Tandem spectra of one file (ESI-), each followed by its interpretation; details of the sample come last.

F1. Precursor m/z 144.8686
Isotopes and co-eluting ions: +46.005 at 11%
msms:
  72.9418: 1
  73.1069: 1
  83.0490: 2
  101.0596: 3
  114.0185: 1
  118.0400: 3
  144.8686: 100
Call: No formula scored well. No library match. tR 675 s. Collision energy 35.

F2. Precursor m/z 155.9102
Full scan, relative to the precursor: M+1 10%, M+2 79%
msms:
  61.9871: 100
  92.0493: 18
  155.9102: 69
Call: Likely inorganic or metal-containing ion. Confidence 0.80. tR 680 s. Collision energy 35.

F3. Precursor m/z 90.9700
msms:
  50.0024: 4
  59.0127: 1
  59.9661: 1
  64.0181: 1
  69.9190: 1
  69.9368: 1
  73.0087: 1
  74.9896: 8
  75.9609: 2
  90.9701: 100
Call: No formula scored well. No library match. tR 681 s. Collision energy 35.

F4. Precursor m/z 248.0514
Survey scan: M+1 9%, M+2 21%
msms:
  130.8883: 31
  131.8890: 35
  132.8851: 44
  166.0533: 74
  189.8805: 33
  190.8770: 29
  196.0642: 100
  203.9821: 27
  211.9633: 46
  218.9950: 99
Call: Likely inorganic or metal-containing ion. A better scan would help confirm this. Confidence 0.78. tR 685 s. Collision energy 35.

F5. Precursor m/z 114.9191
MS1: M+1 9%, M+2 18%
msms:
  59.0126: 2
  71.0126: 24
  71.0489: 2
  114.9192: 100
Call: No formula scored well. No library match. tR 689 s. Collision energy 35.

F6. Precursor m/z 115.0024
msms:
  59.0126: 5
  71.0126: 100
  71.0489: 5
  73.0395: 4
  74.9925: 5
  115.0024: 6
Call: Neutral losses: CO2 to 71.0126. Low-mass fragments fit 71.0126 C3H3O2-. No formula scored well. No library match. The spectrum may be mixed. tR 693 s. Collision energy 35.

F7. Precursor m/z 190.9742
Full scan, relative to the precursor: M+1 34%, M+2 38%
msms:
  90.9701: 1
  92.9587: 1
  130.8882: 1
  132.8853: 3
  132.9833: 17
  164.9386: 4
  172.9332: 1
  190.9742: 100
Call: Likely inorganic or metal-containing ion. Confidence 0.80. tR 693 s. Collision energy 35.

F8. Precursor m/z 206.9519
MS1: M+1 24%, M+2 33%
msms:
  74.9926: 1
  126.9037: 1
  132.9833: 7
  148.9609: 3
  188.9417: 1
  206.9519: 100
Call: Likely inorganic or metal-containing ion. A better scan would help confirm this. Confidence 0.78. tR 696 s. Collision energy 35.

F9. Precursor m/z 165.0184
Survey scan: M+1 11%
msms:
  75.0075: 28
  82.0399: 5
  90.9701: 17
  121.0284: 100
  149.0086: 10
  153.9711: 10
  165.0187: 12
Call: Neutral losses: CO2 to 121.0284. Candidate ion formulas, none certain: C8H5O4-, score 0.91. The first would be C8H6O4 as [M-H]-. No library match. tR 697 s. Collision energy 35.

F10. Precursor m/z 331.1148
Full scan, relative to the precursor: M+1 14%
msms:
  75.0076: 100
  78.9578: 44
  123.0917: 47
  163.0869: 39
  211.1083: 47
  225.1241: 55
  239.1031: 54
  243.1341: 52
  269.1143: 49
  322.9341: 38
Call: Low-mass fragments fit 123.0917 C7H11N2-, 75.0076 C2H3O3-. Candidate ion formulas, none certain: C11H24O9P-, score 0.28. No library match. tR 699 s. Collision energy 35.

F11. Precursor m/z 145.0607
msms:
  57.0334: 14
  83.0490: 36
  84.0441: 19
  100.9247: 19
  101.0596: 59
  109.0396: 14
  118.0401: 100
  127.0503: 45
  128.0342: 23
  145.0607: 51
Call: Tentative composition C5H9N2O3-. The spectrum may be mixed. tR 702 s. Collision energy 35.

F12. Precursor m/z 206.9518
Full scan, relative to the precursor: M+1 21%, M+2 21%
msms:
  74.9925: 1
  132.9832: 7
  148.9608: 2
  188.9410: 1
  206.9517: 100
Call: Likely inorganic or metal-containing ion. A better scan would help confirm this. Confidence 0.78. tR 707 s. Collision energy 35.

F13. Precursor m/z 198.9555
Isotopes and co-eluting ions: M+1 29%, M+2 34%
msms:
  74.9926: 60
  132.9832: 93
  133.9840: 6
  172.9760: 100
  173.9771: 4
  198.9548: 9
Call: Likely inorganic or metal-containing ion. Confidence 0.80. tR 708 s. Collision energy 35.

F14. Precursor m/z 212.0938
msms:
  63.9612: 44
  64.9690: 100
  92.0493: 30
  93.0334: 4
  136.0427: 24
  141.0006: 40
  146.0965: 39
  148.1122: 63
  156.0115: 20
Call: Low-mass fragments fit 148.1122 C10H14N-, 146.0965 C10H12N-, 92.0493 C6H6N-. No formula scored well. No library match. The spectrum may be mixed. tR 710 s. Collision energy 35.

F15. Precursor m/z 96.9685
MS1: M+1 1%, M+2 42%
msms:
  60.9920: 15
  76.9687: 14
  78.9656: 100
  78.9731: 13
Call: Likely inorganic or metal-containing ion. Confidence 0.80. tR 710 s. Collision energy 35.

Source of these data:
MS platform: Q Exactive
Dose: 90 nM
Latitude and longitude as deposited: 48.15 N, 123.01 W
Time: 48 hours
Setting: Puget Sound seawater, 8 m depth, summer
Treatment: 13C7,15N-labelled homarine
Material: marine particulate matter on filter
Method: HILIC negative mode DDA
Study: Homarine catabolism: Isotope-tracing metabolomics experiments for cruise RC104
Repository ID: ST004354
